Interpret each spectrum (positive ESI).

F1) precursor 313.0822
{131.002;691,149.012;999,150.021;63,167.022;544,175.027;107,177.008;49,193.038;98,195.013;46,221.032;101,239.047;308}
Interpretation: Reads as metal adduct ion. Confidence 0.83. Retention time: 114 s.

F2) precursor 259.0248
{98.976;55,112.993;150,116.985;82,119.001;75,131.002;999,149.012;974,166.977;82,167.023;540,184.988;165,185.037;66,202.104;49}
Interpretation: Reads as metal adduct ion. Confidence 0.82. Retention time: 164 s.

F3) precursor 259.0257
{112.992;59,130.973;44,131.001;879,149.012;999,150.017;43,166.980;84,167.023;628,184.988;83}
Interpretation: Reads as metal adduct ion. Confidence 0.82. Retention time: 176 s.

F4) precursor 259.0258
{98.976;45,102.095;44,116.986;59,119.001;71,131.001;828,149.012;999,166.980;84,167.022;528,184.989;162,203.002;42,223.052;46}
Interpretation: Reads as metal adduct ion. Confidence 0.82. Retention time: 177 s.

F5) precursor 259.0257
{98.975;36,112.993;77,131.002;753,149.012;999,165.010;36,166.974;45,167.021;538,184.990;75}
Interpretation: Reads as metal adduct ion. Confidence 0.82. Retention time: 208 s.

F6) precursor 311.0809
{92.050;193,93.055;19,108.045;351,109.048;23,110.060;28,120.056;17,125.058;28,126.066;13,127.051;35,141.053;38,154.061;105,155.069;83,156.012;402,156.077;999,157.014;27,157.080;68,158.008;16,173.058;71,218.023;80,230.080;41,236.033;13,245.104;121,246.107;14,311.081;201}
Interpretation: Likely Sulfadimethoxine, COc1cc(NS(=O)(=O)c2ccc(N)cc2)nc(OC)n1 (C12H14N4O4S, [M+H]+). Confidence 0.79. Retention time: 232 s.
Structure candidates for C12H14N4O4S [M+H]+, most likely first: 79% Sulfadimethoxine, COc1cc(NS(=O)(=O)c2ccc(N)cc2)nc(OC)n1; 9% sulphamoprine, COc1cc(OC)nc(NS(=O)(=O)c2ccc(N)cc2)n1; 5% Sulfadoxine, COc1ncnc(NS(=O)(=O)c2ccc(N)cc2)c1OC; 7% not listed

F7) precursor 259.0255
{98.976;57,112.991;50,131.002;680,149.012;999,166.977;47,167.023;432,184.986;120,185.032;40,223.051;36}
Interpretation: Reads as metal adduct ion. Confidence 0.82. Retention time: 240 s.

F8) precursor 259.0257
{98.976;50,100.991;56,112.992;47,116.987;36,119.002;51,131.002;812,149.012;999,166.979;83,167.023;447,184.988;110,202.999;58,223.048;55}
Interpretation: Reads as metal adduct ion. Confidence 0.82. Retention time: 272 s.

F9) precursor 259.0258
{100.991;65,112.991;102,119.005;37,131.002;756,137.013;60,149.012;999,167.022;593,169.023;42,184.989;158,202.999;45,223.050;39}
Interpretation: Reads as metal adduct ion. Confidence 0.82. Retention time: 302 s.

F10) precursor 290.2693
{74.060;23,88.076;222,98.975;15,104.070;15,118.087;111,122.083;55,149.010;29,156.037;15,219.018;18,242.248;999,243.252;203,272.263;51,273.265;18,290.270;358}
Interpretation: Ion C16H36NO3+, likely [M+H]+ of C16H35NO3; structure open. Class: Organonitrogen compounds. Confidence 0.81. Retention time: 320 s.
Structure candidates for C16H35NO3 [M+H]+, most likely first: 46% N,N-bis(2-hydroxyethyl)dodecan-1-amine oxide, CCCCCCCCCCCC[N+]([O-])(CCO)CCO; 54% not listed

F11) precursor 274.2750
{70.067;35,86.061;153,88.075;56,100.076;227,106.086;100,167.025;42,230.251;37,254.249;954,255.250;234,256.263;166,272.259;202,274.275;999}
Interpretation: Precursor loses H2O to 256.263. The ion is C16H36NO2+. Retention time: 322 s.

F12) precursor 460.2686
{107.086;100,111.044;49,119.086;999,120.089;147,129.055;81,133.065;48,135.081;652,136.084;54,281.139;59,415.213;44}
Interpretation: Small ions: 135.081 C9H11O+, 119.086 C9H11+, 107.086 C8H11+. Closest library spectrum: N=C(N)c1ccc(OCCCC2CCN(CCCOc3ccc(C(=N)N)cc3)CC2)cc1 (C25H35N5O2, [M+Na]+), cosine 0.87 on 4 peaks; too weak to name it. Retention time: 348 s.

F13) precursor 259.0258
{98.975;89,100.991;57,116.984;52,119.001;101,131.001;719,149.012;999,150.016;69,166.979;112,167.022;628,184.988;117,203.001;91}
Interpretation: Reads as metal adduct ion. Confidence 0.82. Retention time: 368 s.

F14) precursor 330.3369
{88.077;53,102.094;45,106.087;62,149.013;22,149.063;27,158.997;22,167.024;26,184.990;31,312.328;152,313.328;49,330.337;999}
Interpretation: Precursor loses H2O to 312.328. The ion is C20H44NO2+. A better scan would help confirm this. Confidence 0.96. Retention time: 393 s.
Structure candidates for C20H43NO2 [M+H]+, most likely first: 32% 2-[hexadecyl(2-hydroxyethyl)amino]ethanol, CCCCCCCCCCCCCCCCN(CCO)CCO; 68% not listed

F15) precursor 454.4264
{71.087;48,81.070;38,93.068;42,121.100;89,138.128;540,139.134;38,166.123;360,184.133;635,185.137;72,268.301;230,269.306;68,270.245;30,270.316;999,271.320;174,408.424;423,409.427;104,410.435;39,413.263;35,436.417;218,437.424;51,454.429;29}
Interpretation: Precursor loses H2O to 436.417. [M+H]+ of C28H55NO3; a weak lead is 10-(octadecylamino)-10-oxodecanoic acid, CCCCCCCCCCCCCCCCCCNC(=O)CCCCCCCCC(=O)O or something close to it. Confidence 0.69. Retention time: 556 s.
Structure candidates for C28H55NO3 [M+H]+, most likely first: 69% 10-(octadecylamino)-10-oxodecanoic acid, CCCCCCCCCCCCCCCCCCNC(=O)CCCCCCCCC(=O)O; 31% not listed

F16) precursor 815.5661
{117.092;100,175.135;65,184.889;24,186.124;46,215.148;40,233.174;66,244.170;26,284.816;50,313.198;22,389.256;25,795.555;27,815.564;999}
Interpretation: Precursor loses HF to 795.555. Small ions: 117.092 C6H13O2+. Retention time: 587 s.

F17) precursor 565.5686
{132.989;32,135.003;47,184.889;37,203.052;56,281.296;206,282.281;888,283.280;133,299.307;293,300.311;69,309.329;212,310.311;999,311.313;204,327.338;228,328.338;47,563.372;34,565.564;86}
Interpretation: Likely N-[2-(hexadecanoylamino)ethyl]octadecanamide, CCCCCCCCCCCCCCCCCC(=O)NCCNC(=O)CCCCCCCCCCCCCCC or a close isomer (C36H72N2O2, [M+H]+). Confidence 0.73. Retention time: 591 s.
Structure candidates for C36H72N2O2 [M+H]+, most likely first: 73% N-[2-(hexadecanoylamino)ethyl]octadecanamide, CCCCCCCCCCCCCCCCCC(=O)NCCNC(=O)CCCCCCCCCCCCCCC; 27% not listed

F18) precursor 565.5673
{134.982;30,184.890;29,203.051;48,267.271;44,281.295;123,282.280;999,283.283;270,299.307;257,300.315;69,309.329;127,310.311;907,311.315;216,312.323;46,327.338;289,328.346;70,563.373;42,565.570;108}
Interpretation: Likely N-[2-(hexadecanoylamino)ethyl]octadecanamide, CCCCCCCCCCCCCCCCCC(=O)NCCNC(=O)CCCCCCCCCCCCCCC or a close isomer (C36H72N2O2, [M+H]+). Confidence 0.73. Retention time: 595 s.
Structure candidates for C36H72N2O2 [M+H]+, most likely first: 73% N-[2-(hexadecanoylamino)ethyl]octadecanamide, CCCCCCCCCCCCCCCCCC(=O)NCCNC(=O)CCCCCCCCCCCCCCC; 27% not listed

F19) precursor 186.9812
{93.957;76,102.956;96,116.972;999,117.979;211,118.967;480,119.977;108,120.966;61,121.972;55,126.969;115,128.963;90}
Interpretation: Reads as inorganic or metal-containing ion. Confidence 0.80. Retention time: 605 s.

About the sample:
Mass spectrometer: maXis
Sample metadata: run type: blank
Tags: apple cider
